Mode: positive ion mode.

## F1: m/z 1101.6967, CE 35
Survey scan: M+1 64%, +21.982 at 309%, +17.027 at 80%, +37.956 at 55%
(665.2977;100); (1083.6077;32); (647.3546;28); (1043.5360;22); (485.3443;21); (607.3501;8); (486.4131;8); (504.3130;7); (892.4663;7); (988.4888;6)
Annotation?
Tentatively Aureobasidin A, CCC(C)C1NC(=O)C2CCCN2C(=O)C(Cc2ccccc2)N(C)C(=O)C(Cc2ccccc2)NC(=O)C(C(C)C)N(C)C(=O)C(C(C)CC)OC(=O)C(C(C)(C)O)N(C)C(=O)C(CC(C)C)NC(=O)C(C(C)C)N(C)C1=O or a related isomer (C60H92N8O11, [M+H]+). This scan alone may not settle the call. Elutes at 45.0 min.
Candidates for C60H92N8O11 [M+H]+, with the chance of each: Aureobasidin A, CCC(C)C1NC(=O)C2CCCN2C(=O)C(Cc2ccccc2)N(C)C(=O)C(Cc2ccccc2)NC(=O)C(C(C)C)N(C)C(=O)C(C(C)CC)OC(=O)C(C(C)(C)O)N(C)C(=O)C(CC(C)C)NC(=O)C(C(C)C)N(C)C1=O: 0.52 | CCC(C)C1OC(=O)C(C(C)(C)O)N(C)C(=O)C(CC(C)C)NC(=O)C(C(C)C)N(C)C(=O)C(CC(C)C)NC(=O)C2CCCN2C(=O)C(Cc2ccccc2)N(C)C(=O)C(Cc2ccccc2)NC(=O)C(C(C)C)N(C)C1=O: 0.04 | none of these: 0.44

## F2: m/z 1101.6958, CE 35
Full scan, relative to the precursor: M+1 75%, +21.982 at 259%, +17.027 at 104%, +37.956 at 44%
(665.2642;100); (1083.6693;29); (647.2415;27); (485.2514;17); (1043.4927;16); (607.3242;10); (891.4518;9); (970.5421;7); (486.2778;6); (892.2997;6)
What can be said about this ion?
Tentatively Aureobasidin A, CCC(C)C1NC(=O)C2CCCN2C(=O)C(Cc2ccccc2)N(C)C(=O)C(Cc2ccccc2)NC(=O)C(C(C)C)N(C)C(=O)C(C(C)CC)OC(=O)C(C(C)(C)O)N(C)C(=O)C(CC(C)C)NC(=O)C(C(C)C)N(C)C1=O or a related isomer (C60H92N8O11, [M+H]+). This scan alone may not settle the call. Elutes at 43.7 min.
Candidates for C60H92N8O11 [M+H]+, with the chance of each: Aureobasidin A, CCC(C)C1NC(=O)C2CCCN2C(=O)C(Cc2ccccc2)N(C)C(=O)C(Cc2ccccc2)NC(=O)C(C(C)C)N(C)C(=O)C(C(C)CC)OC(=O)C(C(C)(C)O)N(C)C(=O)C(CC(C)C)NC(=O)C(C(C)C)N(C)C1=O: 0.52 | CCC(C)C1OC(=O)C(C(C)(C)O)N(C)C(=O)C(CC(C)C)NC(=O)C(C(C)C)N(C)C(=O)C(CC(C)C)NC(=O)C2CCCN2C(=O)C(Cc2ccccc2)N(C)C(=O)C(Cc2ccccc2)NC(=O)C(C(C)C)N(C)C1=O: 0.08 | CCC(C)C1NC(=O)C2CCCN2C(=O)C(Cc2ccccc2)N(C)C(=O)C(Cc2ccccc2)NC(=O)C(C(C)C)N(C)C(=O)C(C(C)CC)OC(=O)C(C(O)CC)N(C)C(=O)C(CC(C)C)NC(=O)C(C(C)C)N(C)C1=O: 0.03 | none of these: 0.37

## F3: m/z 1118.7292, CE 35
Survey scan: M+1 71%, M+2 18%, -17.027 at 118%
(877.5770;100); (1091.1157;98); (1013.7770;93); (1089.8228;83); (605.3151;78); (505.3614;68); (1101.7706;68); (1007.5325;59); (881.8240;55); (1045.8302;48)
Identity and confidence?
Ion formula probably C60H96N9O11+. Another ion of the same compound would help confirm this. Much of the strong signal is not assigned to this ion. Elutes at 46.0 min.

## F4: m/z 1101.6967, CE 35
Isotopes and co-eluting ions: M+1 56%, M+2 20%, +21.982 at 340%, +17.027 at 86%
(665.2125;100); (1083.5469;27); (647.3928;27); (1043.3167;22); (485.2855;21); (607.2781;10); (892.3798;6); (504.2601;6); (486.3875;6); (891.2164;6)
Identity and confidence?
Tentatively Aureobasidin A, CCC(C)C1NC(=O)C2CCCN2C(=O)C(Cc2ccccc2)N(C)C(=O)C(Cc2ccccc2)NC(=O)C(C(C)C)N(C)C(=O)C(C(C)CC)OC(=O)C(C(C)(C)O)N(C)C(=O)C(CC(C)C)NC(=O)C(C(C)C)N(C)C1=O or a related isomer (C60H92N8O11, [M+H]+). This scan alone may not settle the call. Elutes at 46.3 min.
Candidates for C60H92N8O11 [M+H]+, with the chance of each: Aureobasidin A, CCC(C)C1NC(=O)C2CCCN2C(=O)C(Cc2ccccc2)N(C)C(=O)C(Cc2ccccc2)NC(=O)C(C(C)C)N(C)C(=O)C(C(C)CC)OC(=O)C(C(C)(C)O)N(C)C(=O)C(CC(C)C)NC(=O)C(C(C)C)N(C)C1=O: 0.52 | CCC(C)C1OC(=O)C(C(C)(C)O)N(C)C(=O)C(CC(C)C)NC(=O)C(C(C)C)N(C)C(=O)C(CC(C)C)NC(=O)C2CCCN2C(=O)C(Cc2ccccc2)N(C)C(=O)C(Cc2ccccc2)NC(=O)C(C(C)C)N(C)C1=O: 0.09 | CCC(C)C1NC(=O)C2CCCN2C(=O)C(Cc2ccccc2)N(C)C(=O)C(Cc2ccccc2)NC(=O)C(C(C)C)N(C)C(=O)C(C(C)CC)OC(=O)C(C(O)CC)N(C)C(=O)C(CC(C)C)NC(=O)C(C(C)C)N(C)C1=O: 0.05 | CCC(C)C1N=C(O)C2CCCN2C(=O)C(C(O)c2ccccc2)N(C)C(=O)C(Cc2ccccc2)N=C(O)C(C(C)C)N(C)C(=O)C(C(C)CC)OC(=O)C(C(C)C)N(C)C(=O)C(CC(C)C)N=C(O)C(C(C)C)N(C)C1=O: 0.04 | none of these: 0.30

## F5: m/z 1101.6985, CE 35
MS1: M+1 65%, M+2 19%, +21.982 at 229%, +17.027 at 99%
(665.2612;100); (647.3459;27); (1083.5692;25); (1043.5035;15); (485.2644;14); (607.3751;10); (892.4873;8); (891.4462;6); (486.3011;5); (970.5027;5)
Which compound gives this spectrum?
Tentatively Aureobasidin A, CCC(C)C1NC(=O)C2CCCN2C(=O)C(Cc2ccccc2)N(C)C(=O)C(Cc2ccccc2)NC(=O)C(C(C)C)N(C)C(=O)C(C(C)CC)OC(=O)C(C(C)(C)O)N(C)C(=O)C(CC(C)C)NC(=O)C(C(C)C)N(C)C1=O or a related isomer (C60H92N8O11, [M+H]+). Elutes at 43.0 min.
Candidates for C60H92N8O11 [M+H]+, with the chance of each: Aureobasidin A, CCC(C)C1NC(=O)C2CCCN2C(=O)C(Cc2ccccc2)N(C)C(=O)C(Cc2ccccc2)NC(=O)C(C(C)C)N(C)C(=O)C(C(C)CC)OC(=O)C(C(C)(C)O)N(C)C(=O)C(CC(C)C)NC(=O)C(C(C)C)N(C)C1=O: 0.56 | none of these: 0.44
Annotated peaks: m/z 892.4873 C46H66N7O11+

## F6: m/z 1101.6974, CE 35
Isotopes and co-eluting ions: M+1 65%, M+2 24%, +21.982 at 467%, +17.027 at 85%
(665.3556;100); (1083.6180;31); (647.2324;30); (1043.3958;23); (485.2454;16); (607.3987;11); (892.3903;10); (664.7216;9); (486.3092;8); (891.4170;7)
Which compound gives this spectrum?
Tentatively Aureobasidin A, CCC(C)C1NC(=O)C2CCCN2C(=O)C(Cc2ccccc2)N(C)C(=O)C(Cc2ccccc2)NC(=O)C(C(C)C)N(C)C(=O)C(C(C)CC)OC(=O)C(C(C)(C)O)N(C)C(=O)C(CC(C)C)NC(=O)C(C(C)C)N(C)C1=O or a related isomer (C60H92N8O11, [M+H]+). Elutes at 47.6 min.
Candidates for C60H92N8O11 [M+H]+, with the chance of each: Aureobasidin A, CCC(C)C1NC(=O)C2CCCN2C(=O)C(Cc2ccccc2)N(C)C(=O)C(Cc2ccccc2)NC(=O)C(C(C)C)N(C)C(=O)C(C(C)CC)OC(=O)C(C(C)(C)O)N(C)C(=O)C(CC(C)C)NC(=O)C(C(C)C)N(C)C1=O: 0.56 | none of these: 0.44
Annotated peaks: m/z 647.2324 C33H35N4O10+

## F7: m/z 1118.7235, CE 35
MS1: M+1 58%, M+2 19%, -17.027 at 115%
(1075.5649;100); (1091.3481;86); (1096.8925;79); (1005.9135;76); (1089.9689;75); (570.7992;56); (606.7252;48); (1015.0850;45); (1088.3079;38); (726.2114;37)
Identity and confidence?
Ion formula probably C60H96N9O11+. Another ion of the same compound would help confirm this. Much of the strong signal is not assigned to this ion. Elutes at 43.6 min.

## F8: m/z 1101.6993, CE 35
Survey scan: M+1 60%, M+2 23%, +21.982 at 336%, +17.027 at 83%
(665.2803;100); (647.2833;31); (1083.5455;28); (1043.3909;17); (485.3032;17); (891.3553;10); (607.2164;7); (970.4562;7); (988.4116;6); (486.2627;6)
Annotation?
[M+H]+ of C60H92N8O11; probably Aureobasidin A, CCC(C)C1NC(=O)C2CCCN2C(=O)C(Cc2ccccc2)N(C)C(=O)C(Cc2ccccc2)NC(=O)C(C(C)C)N(C)C(=O)C(C(C)CC)OC(=O)C(C(C)(C)O)N(C)C(=O)C(CC(C)C)NC(=O)C(C(C)C)N(C)C1=O or a near isomer. This scan alone may not settle the call. Elutes at 46.9 min.
Candidates for C60H92N8O11 [M+H]+, with the chance of each: Aureobasidin A, CCC(C)C1NC(=O)C2CCCN2C(=O)C(Cc2ccccc2)N(C)C(=O)C(Cc2ccccc2)NC(=O)C(C(C)C)N(C)C(=O)C(C(C)CC)OC(=O)C(C(C)(C)O)N(C)C(=O)C(CC(C)C)NC(=O)C(C(C)C)N(C)C1=O: 0.72 | CCC(C)C1OC(=O)C(C(C)(C)O)N(C)C(=O)C(CC(C)C)NC(=O)C(C(C)C)N(C)C(=O)C(CC(C)C)NC(=O)C2CCCN2C(=O)C(Cc2ccccc2)N(C)C(=O)C(Cc2ccccc2)NC(=O)C(C(C)C)N(C)C1=O: 0.04 | none of these: 0.24
Annotated peaks: m/z 665.2803 C34H41N4O10+

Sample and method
Source given for the study: Brassica oleracea var. capitata
Instrument: LTQ-FT (Thermo Fisher Scientific)
Sample metadata: organism: Brassica oleracea var. capitata; tissue: leaf; cultivar: T-767
Study: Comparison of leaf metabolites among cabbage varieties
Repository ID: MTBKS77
